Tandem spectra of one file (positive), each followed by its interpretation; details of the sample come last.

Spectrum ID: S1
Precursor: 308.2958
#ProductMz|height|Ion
69.071|4|C5H9+
79.053|3|
81.034|4|C5H5O+
81.073|6|
95.051|3|C6H7O+
95.087|12|C7H11+
98.062|10|C5H8NO+
112.077|5|C6H10NO+
125.083|3|
140.110|5|
196.173|5|C12H22NO+
252.235|10|C16H30NO+
253.233|4|
266.290|4|
308.297|100|C20H38NO+ precursor
Result: Likely the lipid FA 16:2 amide of isobutylamine (C20H37NO, [M+H]+). Estimated probability 0.74. Retention 8.3 min.

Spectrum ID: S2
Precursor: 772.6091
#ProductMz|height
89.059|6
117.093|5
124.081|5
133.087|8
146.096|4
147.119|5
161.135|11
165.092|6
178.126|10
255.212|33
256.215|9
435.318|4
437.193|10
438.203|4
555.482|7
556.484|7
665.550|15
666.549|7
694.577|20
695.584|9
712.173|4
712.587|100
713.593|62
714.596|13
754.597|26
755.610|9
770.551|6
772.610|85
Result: Mass differences fit C2H4O2 to 712.587. By mass alone: 161.135 C12H17+, 117.093 C6H13O2+. Retention 8.4 min.

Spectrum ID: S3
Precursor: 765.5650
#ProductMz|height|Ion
135.119|2|
147.116|3|
215.180|3|
229.196|2|
245.154|3|
261.188|3|
309.259|12|C23H33+
337.256|7|C24H33O+
339.269|6|C24H35O+
355.265|38|C24H35O2+
356.268|10|
357.280|100|C24H37O2+
358.285|23|
359.288|2|
373.274|10|C24H37O3+
374.279|3|
729.544|13|
730.548|7|
Result: Ion C48H77O7+, likely [M+H]+ of C48H76O7; structure open. Class: Steroids and steroid derivatives. Estimated probability 0.78. Retention 8.4 min.
Structure candidates for C48H76O7 [M+H]+, most likely first: CC(CCC(=O)OC1CCC2(C)C(CCC3C2CC(O)C2(C)C(C(C)CCC(=O)O)CCC32)C1)C1CCC2C3CCC4CC(O)CCC4(C)C3CC(=O)C12C 15% | CC(CCC(=O)OC1CCC2(C)C(C1)CC(O)C1C2CCC2(C)C(C(C)CCC(=O)O)CCC12)C1CCC2C3C(=O)CC4CC(O)CCC4(C)C3CCC12C 8% | none of these 77%

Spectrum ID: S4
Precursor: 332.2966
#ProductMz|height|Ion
70.065|2|C4H8N+
72.082|3|C4H10N+
79.055|3|C6H7+
80.060|2|
81.035|6|C5H5O+
81.072|5|C6H9+
83.085|2|
91.056|2|C7H7+
93.071|3|C7H9+
95.087|7|C7H11+
98.061|15|C5H8NO+
107.050|2|C7H7O+
107.087|3|C8H11+
109.103|5|C8H13+
123.118|2|C9H15+
124.077|6|C7H10NO+
128.109|2|C7H14NO+
136.115|2|C9H14N+
138.092|2|C8H12NO+
140.110|2|
149.134|2|C11H17+
150.092|3|C9H12NO+
152.108|7|C9H14NO+
154.122|2|
164.111|3|
166.128|4|
304.305|2|C21H38N+
332.296|100|C22H38NO+ precursor
Result: Ion formula probably C22H38NO+. Estimated probability 0.78. Retention 8.5 min.

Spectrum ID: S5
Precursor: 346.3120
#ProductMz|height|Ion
67.056|1|
79.057|1|
81.036|4|
81.068|2|
83.048|1|
84.082|2|C5H10N+
86.098|7|C5H12N+
91.055|1|C7H7+
93.069|2|
95.051|2|C6H7O+
95.088|3|
105.071|1|C8H9+
109.103|4|C8H13+
112.077|14|C6H10NO+
123.117|1|C9H15+
124.114|2|C8H14N+
135.085|2|
135.118|1|C10H15+
138.094|5|C8H12NO+
140.110|1|
152.109|2|C9H14NO+
154.126|1|
159.121|1|
166.124|2|C10H16NO+
178.123|1|C11H16NO+
179.130|1|
318.320|3|C22H40N+
346.311|100|C23H40NO+ precursor
Result: Ion C23H40NO+, likely [M+H]+ of C23H39NO; structure open. Class: Piperidines. Estimated probability 0.93. Retention 8.7 min.

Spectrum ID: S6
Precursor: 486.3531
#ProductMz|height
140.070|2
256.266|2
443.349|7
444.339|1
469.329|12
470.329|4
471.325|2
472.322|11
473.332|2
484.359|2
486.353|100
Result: Mass differences fit NH3 to 469.329, HNCO to 443.349. Retention 8.8 min.

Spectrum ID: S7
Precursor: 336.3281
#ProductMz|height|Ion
69.072|1|C5H9+
81.035|3|C5H5O+
81.071|3|C6H9+
83.087|2|C6H11+
84.047|1|
95.050|2|C6H7O+
95.088|4|C7H11+
97.103|2|C7H13+
98.061|5|C5H8NO+
105.072|1|C8H9+
107.087|1|C8H11+
109.067|1|C7H9O+
109.103|3|C8H13+
112.077|2|C6H10NO+
119.087|1|C9H11+
126.094|1|C7H12NO+
128.108|1|C7H14NO+
133.101|1|C10H13+
140.109|2|C8H14NO+
154.123|4|C9H16NO+
168.139|2|C10H18NO+
182.155|1|C11H20NO+
196.171|1|C12H22NO+
212.242|1|
263.238|1|C18H31O+
280.264|12|C18H34NO+
281.270|1|
336.328|100|C22H42NO+ precursor
Result: Likely the lipid FA 18:2 amide of isobutylamine (C22H41NO, [M+H]+). Estimated probability 0.89. Retention 8.8 min.

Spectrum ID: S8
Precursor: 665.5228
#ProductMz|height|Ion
109.101|4|
147.120|3|
240.269|4|
255.214|3|
266.284|2|
270.283|5|C17H36NO+
294.282|3|
295.286|3|
312.292|11|C19H38NO2+
326.306|5|C20H40NO2+
504.468|3|
506.494|6|C33H64NO2+
507.493|3|
522.393|3|
522.489|72|C33H64NO3+
523.495|28|
524.443|4|
524.504|100|
525.508|35|
526.512|9|
648.528|4|
652.565|9|
662.585|23|
663.593|11|
Result: A weak lead: PE-Cer 33:0;O3, C35H73N2O7P, [M+H]+. Estimated probability 0.56. Retention 8.9 min.

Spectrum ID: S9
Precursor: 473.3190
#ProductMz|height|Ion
184.890|9|
208.098|6|
249.068|34|C13H14O3P+
305.131|69|C17H22O3P+
306.138|10|
307.109|8|
361.195|100|C21H30O3P+
362.198|42|
363.178|11|
417.259|14|C25H38O3P+
471.347|80|
Result: Ion C29H46O3P+, likely [M+H]+ of C29H45O3P; structure open. Class: Benzene and substituted derivatives. Estimated probability 0.89. Retention 9.0 min.
Structure candidates for C29H45O3P [M+H]+, most likely first: bis(2,4-ditert-butylphenyl) methyl phosphite, COP(Oc1ccc(C(C)(C)C)cc1C(C)(C)C)Oc1ccc(C(C)(C)C)cc1C(C)(C)C 29% | CC(C)(C)c1ccc(OP(C)(=O)Oc2ccc(C(C)(C)C)cc2C(C)(C)C)c(C(C)(C)C)c1 9% | Cc1cc(C(C)(C)C)c(OP(O)Oc2ccc(C(C)(C)C)cc2C(C)(C)C)c(C(C)(C)C)c1 4% | none of these 58%

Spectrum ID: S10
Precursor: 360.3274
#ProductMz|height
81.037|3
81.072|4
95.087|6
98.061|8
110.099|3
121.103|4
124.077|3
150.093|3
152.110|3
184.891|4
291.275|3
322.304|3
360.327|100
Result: The ion is C22H43NNaO+. Another ion of the same compound would help confirm this. Retention 9.1 min.

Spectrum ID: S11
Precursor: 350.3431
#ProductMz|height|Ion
86.097|6|C5H12N+
97.100|1|
112.077|17|C6H10NO+
140.108|2|C8H14NO+
154.125|5|C9H16NO+
168.141|5|
182.158|2|
196.173|1|C12H22NO+
210.184|1|
224.202|1|C14H26NO+
280.266|1|C18H34NO+
294.281|2|C19H36NO+
308.298|2|C20H38NO+
350.343|100|C23H44NO+ precursor
Result: Likely the lipid FA 18:1 amide of piperidine (C23H43NO, [M+H]+). Estimated probability 0.83. Retention 9.1 min.

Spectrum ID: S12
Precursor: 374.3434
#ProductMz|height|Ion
67.057|1|
69.069|1|C5H9+
81.035|3|C5H5O+
81.072|2|C6H9+
84.084|2|
86.098|3|C5H12N+
93.071|1|C7H9+
95.050|2|C6H7O+
95.088|2|
97.098|1|
107.088|1|
109.103|3|C8H13+
112.076|11|C6H10NO+
113.079|1|
121.103|1|C9H13+
123.118|1|C9H15+
135.119|1|C10H15+
138.089|1|
140.111|1|
145.106|1|
147.117|1|C11H15+
151.100|1|
152.107|1|
164.109|2|C10H14NO+
289.252|1|
346.353|2|
347.352|1|
374.343|100|C25H44NO+ precursor
Result: Ion formula probably C25H44NO+. Estimated probability 0.54. Retention 9.3 min.

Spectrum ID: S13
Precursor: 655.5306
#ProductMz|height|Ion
121.103|10|C9H13+
145.102|8|C11H13+
147.117|15|C11H15+
149.132|10|
159.118|8|C12H15+
161.134|19|C12H17+
163.148|7|C12H19+
195.140|10|C12H19O2+
201.167|12|C15H21+
207.142|7|
217.198|7|C16H25+
221.156|10|C14H21O2+
247.170|10|C16H23O2+
255.212|21|C19H27+
264.268|7|
275.200|7|
282.281|13|
299.260|17|C18H35O3+
299.307|7|
321.260|6|C24H33+
355.263|6|
357.280|100|C24H37O2+
358.284|18|
387.304|20|
388.301|7|
636.577|16|
652.609|9|
653.473|9|
Result: Ion formula probably C42H71O5+. Estimated probability 0.56. Retention 9.5 min.
Structure candidates for C42H70O5 [M+H]+, most likely first: CCCCCC=CCC=CCCCCCCCC(=O)OC1CCC2(C)C(CCC3C2CC(O)C2(C)C(C(C)CCC(=O)O)CCC32)C1 45% | none of these 55%

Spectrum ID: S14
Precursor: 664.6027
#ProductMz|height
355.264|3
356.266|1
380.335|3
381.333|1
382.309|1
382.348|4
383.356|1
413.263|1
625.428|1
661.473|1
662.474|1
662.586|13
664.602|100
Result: Candidate ion formulas, none certain: C40H78N3O4+, score 0.14. Retention 9.5 min.

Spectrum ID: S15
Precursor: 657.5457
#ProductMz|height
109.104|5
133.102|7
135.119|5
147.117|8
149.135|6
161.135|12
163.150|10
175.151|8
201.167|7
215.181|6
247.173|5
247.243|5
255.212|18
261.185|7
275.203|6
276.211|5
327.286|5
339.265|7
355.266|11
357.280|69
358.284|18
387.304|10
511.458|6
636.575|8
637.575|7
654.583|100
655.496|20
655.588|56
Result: Ion formula probably C42H73O5+. Some main peaks are unassigned, so the spectrum may be mixed. Retention 9.6 min.

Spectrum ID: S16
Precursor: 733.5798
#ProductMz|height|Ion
135.119|8|C10H15+
147.118|5|C11H15+
149.133|10|C11H17+
161.133|4|C12H17+
163.150|10|C12H19+
175.151|7|C13H19+
177.167|6|C13H21+
181.124|5|C11H17O2+
195.141|12|C12H19O2+
215.180|5|C16H23+
221.157|5|C14H21O2+
223.173|5|
249.186|7|C16H25O2+
263.201|5|C17H27O2+
275.202|5|C18H27O2+
321.260|6|C24H33+
337.256|4|C24H33O+
339.271|10|C24H35O+
341.279|5|
357.281|100|C24H37O2+
358.284|33|
359.297|46|C24H39O2+
360.301|7|
436.277|5|
454.294|5|
716.525|9|
730.533|7|
731.553|4|
Result: Ion formula probably C48H77O5+. Estimated probability 0.69. Retention 9.6 min.
Structure candidates, most likely first: CCC=CCC=CCC=CCC=CCC=CCCCCCCCC(=O)OC1CCC2(C)C(CCC3C2CC(O)C2(C)C(C(C)CCC(=O)O)CCC32)C1 as [M+H]+ 9% | CC(CCC(=O)O)C1CCC2C3CCC4CC(OC(=O)CCC(C)C5CCC6C7CCC8CC(O)CCC8(C)C7CC(O)C56C)CCC4(C)C3CCC12C as [M+H-H2O]+ 8% | CC(CCC(=O)OC1CCC2(C)C(C1)CC(O)C1C2CCC2(C)C(C(C)CCC(=O)O)CCC12)C1CCC2C3C(O)CC4CCCCC4(C)C3CCC12C as [M+H-H2O]+ 5% | CC(CCC(=O)OC1CCC2(C)C(CCC3C2CC(O)C2(C)C(C(C)CCC(=O)O)CCC32)C1)C1CCC2C3CCC4CC(O)CCC4(C)C3CCC12C as [M+H-H2O]+ 5% | CC(CCC(=O)OC1CCC2(C)C(C1)CC(O)C1C2CCC2(C)C(C(C)CCC(=O)O)CCC12)C1CCC2C3CCC4CC(O)CCC4(C)C3CCC12C as [M+H-H2O]+ (in silico) 4% | none of these 69%

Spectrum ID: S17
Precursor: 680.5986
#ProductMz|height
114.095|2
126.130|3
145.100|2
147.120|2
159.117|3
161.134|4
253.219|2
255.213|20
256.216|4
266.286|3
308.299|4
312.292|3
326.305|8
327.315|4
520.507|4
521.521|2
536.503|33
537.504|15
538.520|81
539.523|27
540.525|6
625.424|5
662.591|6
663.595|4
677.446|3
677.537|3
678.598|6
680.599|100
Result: Candidate ion formulas, none certain: C40H78N3O5+, score 0.22. Retention 9.6 min.

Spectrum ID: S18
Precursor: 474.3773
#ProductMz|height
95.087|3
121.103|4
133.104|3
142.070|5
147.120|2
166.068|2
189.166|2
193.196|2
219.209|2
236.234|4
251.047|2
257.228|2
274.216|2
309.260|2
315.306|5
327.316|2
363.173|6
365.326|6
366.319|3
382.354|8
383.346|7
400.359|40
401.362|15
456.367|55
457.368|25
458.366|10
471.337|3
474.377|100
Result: Mass differences fit H2O to 456.367. By mass alone: 121.103 C9H13+. Retention 9.6 min.

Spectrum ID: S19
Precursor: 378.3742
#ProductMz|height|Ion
69.071|5|C5H9+
86.099|8|
93.075|2|
112.077|11|C6H10NO+
154.124|2|C9H16NO+
184.888|4|
280.267|3|C18H34NO+
376.363|3|
378.374|100|C25H48NO+ precursor
Result: A weak lead: FA 20:1 amide of piperidine, C25H47NO, [M+H]+. Estimated probability 0.56. Retention 9.7 min.

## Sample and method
Sample origin: Homo sapiens
Acquired on: maXis
Preparation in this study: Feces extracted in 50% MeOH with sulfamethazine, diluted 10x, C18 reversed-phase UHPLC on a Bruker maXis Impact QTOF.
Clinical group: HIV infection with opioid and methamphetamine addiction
Treatment: no buffer
Extract: 50% methanol
Material: feces
Method: C18 RP-UHPLC, Bruker maXis Impact
Dataset: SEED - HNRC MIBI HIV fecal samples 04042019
